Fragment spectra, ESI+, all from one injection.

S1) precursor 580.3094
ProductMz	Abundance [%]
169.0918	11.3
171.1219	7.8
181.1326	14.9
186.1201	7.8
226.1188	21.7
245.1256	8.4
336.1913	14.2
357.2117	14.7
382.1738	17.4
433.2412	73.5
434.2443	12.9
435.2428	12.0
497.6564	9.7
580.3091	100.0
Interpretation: Best ion formula, uncertain: C29H43N5NaO6+. It comes off at 3.8 min.
Peak formulas, by exact mass: 171.1219 C5H16N4NaO+; 181.1326 C10H17N2O+; 186.1201 C6H17N3NaO2+; 580.3091 C29H43N5NaO6+ precursor

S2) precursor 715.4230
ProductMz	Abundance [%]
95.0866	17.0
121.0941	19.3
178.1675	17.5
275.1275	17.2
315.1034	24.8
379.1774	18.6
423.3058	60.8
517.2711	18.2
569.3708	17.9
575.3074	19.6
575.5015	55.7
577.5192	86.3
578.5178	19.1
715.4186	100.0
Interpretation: Fragments with one fitting formula: 95.0866 C7H11+. No formula scored well. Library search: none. It comes off at 7.9 min.

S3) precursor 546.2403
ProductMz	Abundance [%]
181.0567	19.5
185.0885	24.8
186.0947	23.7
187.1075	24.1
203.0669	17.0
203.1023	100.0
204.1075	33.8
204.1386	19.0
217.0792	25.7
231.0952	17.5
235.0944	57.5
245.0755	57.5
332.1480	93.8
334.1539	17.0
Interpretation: Likely formula C22H35N5O11 ([M+H]+, ion C22H36N5O11+). Class: Polypeptides. A better scan would help confirm this. It comes off at 2.7 min.
Chance of each structure for C22H35N5O11 [M+H]+: CC(C)C(NC(=O)C(N)CC(=O)O)C(=O)N1CCCC1C(=O)NC(CO)C(=O)NC(CCC(=O)O)C(=O)O (in silico) 17%; not listed 83%
Peak formulas, by exact mass: 187.1075 C8H15N2O3+; 203.0669 C7H11N2O5+; 203.1023 C8H15N2O4+; 204.1386 C13H18NO+; 245.0755 C9H13N2O6+; 332.1480 C18H22NO5+

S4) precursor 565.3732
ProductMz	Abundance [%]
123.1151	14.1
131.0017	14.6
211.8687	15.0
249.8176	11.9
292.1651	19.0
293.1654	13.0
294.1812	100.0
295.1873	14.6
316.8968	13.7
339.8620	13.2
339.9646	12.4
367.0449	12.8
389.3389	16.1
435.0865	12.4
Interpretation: Best ion formula, uncertain: C36H50N2NaO2+. Another ion of the same compound would help confirm this. It comes off at 6.3 min.

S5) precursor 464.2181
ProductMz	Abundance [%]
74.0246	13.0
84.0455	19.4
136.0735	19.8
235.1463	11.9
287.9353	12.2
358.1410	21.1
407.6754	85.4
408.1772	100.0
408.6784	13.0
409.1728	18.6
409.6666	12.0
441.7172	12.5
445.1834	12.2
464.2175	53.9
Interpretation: Fragments with one fitting formula: 84.0455 C4H6NO+, 74.0246 C2H4NO2+. No formula scored well. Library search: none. It comes off at 4.4 min.

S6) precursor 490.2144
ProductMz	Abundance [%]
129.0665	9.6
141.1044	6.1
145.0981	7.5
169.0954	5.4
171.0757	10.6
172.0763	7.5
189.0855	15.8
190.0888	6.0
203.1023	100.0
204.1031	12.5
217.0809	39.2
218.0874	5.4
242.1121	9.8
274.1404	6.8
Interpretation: Best ion formula, uncertain: C19H32N5O10+. It comes off at 0.8 min.
Peak formulas, by exact mass: 129.0665 C5H9N2O2+; 171.0757 C7H11N2O3+; 172.0763 C11H10NO+; 189.0855 C7H13N2O4+; 203.1023 C8H15N2O4+; 217.0809 C8H13N2O5+; 218.0874 C6H12N5O4+; 242.1121 C10H16N3O4+

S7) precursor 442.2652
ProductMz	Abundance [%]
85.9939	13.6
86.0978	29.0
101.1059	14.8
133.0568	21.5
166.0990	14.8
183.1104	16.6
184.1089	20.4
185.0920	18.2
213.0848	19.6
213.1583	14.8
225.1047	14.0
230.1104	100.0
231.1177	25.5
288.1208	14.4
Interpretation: Best ion formula, uncertain: C20H36N5O6+. The call may need more than this one scan. It comes off at 2.5 min.
Peak formulas, by exact mass: 101.1059 C5H13N2+; 185.0920 C8H13N2O3+; 213.1583 C11H21N2O2+

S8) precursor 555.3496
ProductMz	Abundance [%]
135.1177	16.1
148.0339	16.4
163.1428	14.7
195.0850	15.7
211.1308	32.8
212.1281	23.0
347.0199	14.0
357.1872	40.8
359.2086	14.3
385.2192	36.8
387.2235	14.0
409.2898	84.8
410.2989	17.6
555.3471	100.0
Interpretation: Best ion formula, uncertain: C28H52NaO9+. A better scan would help confirm this. It comes off at 8.1 min.

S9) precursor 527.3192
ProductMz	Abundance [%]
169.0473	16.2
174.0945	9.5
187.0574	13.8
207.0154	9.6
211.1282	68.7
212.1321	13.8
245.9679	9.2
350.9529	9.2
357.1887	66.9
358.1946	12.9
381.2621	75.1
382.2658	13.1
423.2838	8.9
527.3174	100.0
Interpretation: Likely Rha-C10-C10, CCCCCCCC(CC(=O)O)OC(=O)CC(CCCCCCC)OC1OC(C)C(O)C(O)C1O or a close isomer (C26H48O9, [M+Na]+). It comes off at 7.4 min.
Chance of each structure for C26H48O9 [M+Na]+: Rha-C10-C10, CCCCCCCC(CC(=O)O)OC(=O)CC(CCCCCCC)OC1OC(C)C(O)C(O)C1O 43%; CC1OC(OCCCCCCCCCC(=O)OCCCCCCCCCC(=O)O)C(O)C(O)C1O 9%; CCCCCCCCC(OC(=O)CC(CCCCCCC)OC1OC(C)C(O)C(O)C1O)C(=O)O 4%; CCCCCCCCC(OC1OC(C)C(O)C(O)C1O)C(=O)C(C(=O)O)C(O)CCCCCCC 3%; not listed 41%
Peak formulas, by exact mass: 169.0473 C6H10NaO4+; 187.0574 C6H12NaO5+; 211.1282 C10H20NaO3+; 527.3174 C26H48NaO9+ precursor

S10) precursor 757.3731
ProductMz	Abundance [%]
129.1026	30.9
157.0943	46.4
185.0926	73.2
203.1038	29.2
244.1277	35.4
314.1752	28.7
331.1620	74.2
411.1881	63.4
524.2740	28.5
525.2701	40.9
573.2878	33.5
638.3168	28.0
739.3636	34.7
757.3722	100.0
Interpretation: Neutral losses: H2O to 739.3636. Fragments with one fitting formula: 129.1026 C6H13N2O+. Ranked ion formulas (unconfirmed): C32H53N8O13+ 0.26. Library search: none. It comes off at 3.1 min.

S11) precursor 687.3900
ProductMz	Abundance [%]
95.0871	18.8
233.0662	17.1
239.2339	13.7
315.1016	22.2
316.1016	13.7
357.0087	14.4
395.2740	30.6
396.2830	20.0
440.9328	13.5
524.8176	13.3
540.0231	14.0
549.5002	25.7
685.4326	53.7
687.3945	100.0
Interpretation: Best ion formula, uncertain: C33H60NaO13+. A better scan would help confirm this. Much of the strong signal is not assigned to this ion. It comes off at 7.2 min.

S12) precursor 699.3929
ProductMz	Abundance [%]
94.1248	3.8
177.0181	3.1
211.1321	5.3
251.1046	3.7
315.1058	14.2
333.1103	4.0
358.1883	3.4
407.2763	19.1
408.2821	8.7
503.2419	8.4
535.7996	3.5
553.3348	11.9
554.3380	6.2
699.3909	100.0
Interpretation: Likely formula C34H60O13 ([M+Na]+, ion C34H60NaO13+). Class: Fatty Acyls. A better scan would help confirm this. It comes off at 7.3 min.
Chance of each structure for C34H60O13 [M+Na]+: CCCCCCCC=CC(CC(=O)O)OC(=O)CC(CCCCCCC)OC1OC(C)C(O)C(O)C1OC1OC(C)C(O)C(O)C1O (in silico) 11%; not listed 89%
Peak formulas, by exact mass: 177.0181 C9H5O4+; 211.1321 C12H19O3+; 503.2419 C22H40NaO11+; 699.3909 C34H60NaO13+ precursor

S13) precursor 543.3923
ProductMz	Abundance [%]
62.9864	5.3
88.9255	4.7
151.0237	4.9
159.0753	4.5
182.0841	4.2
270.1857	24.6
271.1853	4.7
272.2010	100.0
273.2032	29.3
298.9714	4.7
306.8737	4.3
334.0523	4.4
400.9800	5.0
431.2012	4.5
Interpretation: Best ion formula, uncertain: C36H51N2O2+. A better scan would help confirm this. It comes off at 6.3 min.
Peak formulas, by exact mass: 270.1857 C18H24NO+; 272.2010 C18H26NO+

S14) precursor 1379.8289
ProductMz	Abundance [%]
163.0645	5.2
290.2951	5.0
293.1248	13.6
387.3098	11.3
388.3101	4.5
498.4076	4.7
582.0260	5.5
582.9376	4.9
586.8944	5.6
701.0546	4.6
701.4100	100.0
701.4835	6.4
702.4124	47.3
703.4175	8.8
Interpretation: Best ion formula, uncertain: C68H124NaO26+. Another ion of the same compound would help confirm this. Much of the strong signal is not assigned to this ion. It comes off at 7.6 min.

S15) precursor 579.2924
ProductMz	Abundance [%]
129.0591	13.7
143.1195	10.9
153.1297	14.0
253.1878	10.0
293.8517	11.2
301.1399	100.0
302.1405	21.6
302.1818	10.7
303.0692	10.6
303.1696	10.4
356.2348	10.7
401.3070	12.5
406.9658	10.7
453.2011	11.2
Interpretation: Best ion formula, uncertain: C32H44NaO8+. It comes off at 7.4 min.
Peak formulas, by exact mass: 303.1696 C20H24NaO+; 401.3070 C26H41O3+

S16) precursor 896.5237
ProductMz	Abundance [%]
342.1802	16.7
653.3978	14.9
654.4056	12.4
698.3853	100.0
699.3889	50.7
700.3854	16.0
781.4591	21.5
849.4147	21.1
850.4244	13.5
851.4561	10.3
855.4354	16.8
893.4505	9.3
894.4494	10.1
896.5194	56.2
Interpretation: Best ion formula, uncertain: C45H70N9O10+. Another ion of the same compound would help confirm this. It comes off at 4.2 min.
Peak formulas, by exact mass: 851.4561 C43H63N8O10+ loss of C2H7N; 896.5194 C45H70N9O10+ precursor

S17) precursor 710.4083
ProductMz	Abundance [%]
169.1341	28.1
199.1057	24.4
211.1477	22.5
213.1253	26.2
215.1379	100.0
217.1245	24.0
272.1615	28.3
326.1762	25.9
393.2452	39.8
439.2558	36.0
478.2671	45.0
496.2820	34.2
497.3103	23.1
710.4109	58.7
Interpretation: Best ion formula, uncertain: C33H56N7O10+. It comes off at 3.7 min.
Chance of each structure for C33H55N7O10 [M+H]+: CC(C)CC(NC(=O)C(NC(=O)C1CCCN1C(=O)C(N)CCC(=O)O)C(C)C)C(=O)NCC(=O)N1CCCC1C(=O)NC(C(=O)O)C(C)C 25%; not listed 75%
Peak formulas, by exact mass: 169.1341 C9H17N2O+; 211.1477 C16H19+; 215.1379 C10H19N2O3+; 710.4109 C33H56N7O10+ precursor

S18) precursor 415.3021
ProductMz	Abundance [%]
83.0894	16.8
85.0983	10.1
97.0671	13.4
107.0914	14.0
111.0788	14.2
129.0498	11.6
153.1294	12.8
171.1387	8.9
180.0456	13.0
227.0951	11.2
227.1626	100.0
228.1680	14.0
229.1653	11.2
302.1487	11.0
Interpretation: Best ion formula, uncertain: C23H43O6+. A better scan would help confirm this. Much of the strong signal is not assigned to this ion. It comes off at 7.5 min.

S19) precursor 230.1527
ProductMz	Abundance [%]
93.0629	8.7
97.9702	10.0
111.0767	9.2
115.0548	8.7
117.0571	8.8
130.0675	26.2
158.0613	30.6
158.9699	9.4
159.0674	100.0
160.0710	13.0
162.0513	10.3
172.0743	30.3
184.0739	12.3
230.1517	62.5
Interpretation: Likely formula C15H19NO ([M+H]+, ion C15H20NO+). Class: Quinolines and derivatives. It comes off at 5.0 min.
Chance of each structure for C15H19NO [M+H]+: 2-(2,3-dimethylbutyl)quinoline-4-one, CC(C)C(C)Cc1cc(=O)c2ccccc2[nH]1 12%; 2-hexyl-1H-quinolin-4-one, CCCCCCc1cc(=O)c2ccccc2[nH]1 (in silico) 8%; not listed 80%
Peak formulas, by exact mass: 115.0548 C9H7+; 172.0743 C11H10NO+ loss of C4H10; 230.1517 C15H20NO+ precursor

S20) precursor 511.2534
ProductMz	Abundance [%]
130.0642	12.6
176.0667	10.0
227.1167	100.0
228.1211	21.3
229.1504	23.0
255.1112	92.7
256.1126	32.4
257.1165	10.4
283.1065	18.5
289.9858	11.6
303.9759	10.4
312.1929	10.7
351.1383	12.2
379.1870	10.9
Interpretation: Likely formula C27H34N4O6 ([M+H]+, ion C27H35N4O6+). A better scan would help confirm this. It comes off at 4.7 min.
Peak formulas, by exact mass: 130.0642 C9H8N+; 176.0667 C5H10N3O4+; 227.1167 C14H15N2O+; 255.1112 C15H15N2O2+; 283.1065 C16H15N2O3+; 351.1383 C25H19O2+

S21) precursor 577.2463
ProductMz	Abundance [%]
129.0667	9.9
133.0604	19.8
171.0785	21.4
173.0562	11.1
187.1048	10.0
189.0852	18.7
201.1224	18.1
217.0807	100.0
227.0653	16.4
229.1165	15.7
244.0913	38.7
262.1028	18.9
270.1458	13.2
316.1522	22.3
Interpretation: Likely formula C22H36N6O12 ([M+H]+, ion C22H37N6O12+). A better scan would help confirm this. It comes off at 0.7 min.
Peak formulas, by exact mass: 129.0667 C5H9N2O2+; 133.0604 C4H9N2O3+; 201.1224 C9H17N2O3+; 229.1165 C10H17N2O4+; 244.0913 C9H14N3O5+; 262.1028 C9H16N3O6+

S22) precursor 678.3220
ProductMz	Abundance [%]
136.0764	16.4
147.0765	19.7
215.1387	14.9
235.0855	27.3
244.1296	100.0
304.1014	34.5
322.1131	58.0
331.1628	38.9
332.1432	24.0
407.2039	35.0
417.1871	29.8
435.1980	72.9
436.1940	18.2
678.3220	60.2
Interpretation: Best ion formula, uncertain: C29H44N9O10+. It comes off at 2.9 min.
Peak formulas, by exact mass: 136.0764 C8H10NO+; 147.0765 C5H11N2O3+; 215.1387 C10H19N2O3+; 235.0855 C15H11N2O+; 678.3220 C29H44N9O10+ precursor

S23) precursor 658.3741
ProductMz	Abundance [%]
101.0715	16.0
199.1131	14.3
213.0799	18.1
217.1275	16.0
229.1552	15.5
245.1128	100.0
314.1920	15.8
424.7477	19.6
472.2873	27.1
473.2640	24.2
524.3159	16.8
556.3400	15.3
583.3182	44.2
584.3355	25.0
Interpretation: Fragments with one fitting formula: 101.0715 C4H9N2O+. No formula scored well. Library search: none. It comes off at 4.6 min.

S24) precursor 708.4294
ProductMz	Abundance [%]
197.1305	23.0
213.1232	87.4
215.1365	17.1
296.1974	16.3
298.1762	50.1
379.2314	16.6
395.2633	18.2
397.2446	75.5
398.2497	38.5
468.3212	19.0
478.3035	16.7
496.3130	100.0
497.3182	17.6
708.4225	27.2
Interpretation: Likely CC(C)C(NC(=O)C(NC(=O)C1CCCN1C(=O)C(N)C(C)O)C(C)C)C(=O)NC(C(=O)N1CCCC1C(=O)N1CCCC1C(=O)O)C(C)C or a close isomer (C34H57N7O9, [M+H]+). Class: Polypeptides. It comes off at 3.6 min.
Chance of each structure for C34H57N7O9 [M+H]+: CC(C)C(NC(=O)C(NC(=O)C1CCCN1C(=O)C(N)C(C)O)C(C)C)C(=O)NC(C(=O)N1CCCC1C(=O)N1CCCC1C(=O)O)C(C)C 75%; not listed 25%
Peak formulas, by exact mass: 197.1305 C15H17+; 213.1232 C10H17N2O3+; 708.4225 C34H58N7O9+ precursor

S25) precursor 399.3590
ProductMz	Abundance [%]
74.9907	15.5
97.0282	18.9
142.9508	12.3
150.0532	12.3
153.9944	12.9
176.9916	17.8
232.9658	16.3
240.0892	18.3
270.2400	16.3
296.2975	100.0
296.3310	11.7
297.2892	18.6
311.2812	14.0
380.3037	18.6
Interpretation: Likely formula C23H46N2O3 ([M+H]+, ion C23H47N2O3+). It comes off at 6.7 min.

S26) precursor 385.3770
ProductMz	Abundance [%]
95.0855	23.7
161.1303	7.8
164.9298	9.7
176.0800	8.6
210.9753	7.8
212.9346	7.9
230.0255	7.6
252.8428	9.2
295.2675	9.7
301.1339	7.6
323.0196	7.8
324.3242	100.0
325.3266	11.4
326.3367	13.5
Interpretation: Best ion formula, uncertain: C23H49N2O2+. A better scan would help confirm this. It comes off at 7.7 min.
Peak formulas, by exact mass: 95.0855 C7H11+; 324.3242 C21H42NO+ loss of C2H7NO

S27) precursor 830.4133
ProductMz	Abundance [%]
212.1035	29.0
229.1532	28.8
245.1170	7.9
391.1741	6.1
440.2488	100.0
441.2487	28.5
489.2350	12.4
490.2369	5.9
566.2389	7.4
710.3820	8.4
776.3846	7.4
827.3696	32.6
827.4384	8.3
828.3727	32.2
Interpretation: Likely formula C36H59N7O15 ([M+H]+, ion C36H60N7O15+). A better scan would help confirm this. It comes off at 3.7 min.
Peak formulas, by exact mass: 229.1532 C11H21N2O3+; 245.1170 C15H17O3+; 776.3846 C36H54N7O12+ loss of 3 H2O

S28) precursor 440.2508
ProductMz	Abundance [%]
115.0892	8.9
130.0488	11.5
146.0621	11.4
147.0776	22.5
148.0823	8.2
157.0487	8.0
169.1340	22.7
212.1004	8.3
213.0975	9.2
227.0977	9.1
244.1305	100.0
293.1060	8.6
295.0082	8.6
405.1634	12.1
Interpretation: Fragments with one fitting formula: 169.1340 C9H17N2O+. No formula scored well. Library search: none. It comes off at 1.7 min.

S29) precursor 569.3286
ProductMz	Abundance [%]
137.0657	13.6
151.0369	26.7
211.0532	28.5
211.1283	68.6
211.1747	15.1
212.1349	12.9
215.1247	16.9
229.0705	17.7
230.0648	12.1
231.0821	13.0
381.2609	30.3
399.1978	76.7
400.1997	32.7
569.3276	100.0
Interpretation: Best ion formula, uncertain: C28H50NaO10+. It comes off at 7.8 min.
Peak formulas, by exact mass: 151.0369 C6H8NaO3+; 211.1283 C10H20NaO3+; 215.1247 C9H20NaO4+; 229.0705 C10H13O6+; 231.0821 C8H16NaO6+; 569.3276 C28H50NaO10+ precursor

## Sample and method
Organism: Pseudomonas aeruginosa
MS platform: maXis
Preparation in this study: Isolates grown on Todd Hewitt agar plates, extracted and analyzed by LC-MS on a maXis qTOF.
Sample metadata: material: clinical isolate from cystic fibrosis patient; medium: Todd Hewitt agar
Study: CF Strains Todd Hewitt Agar
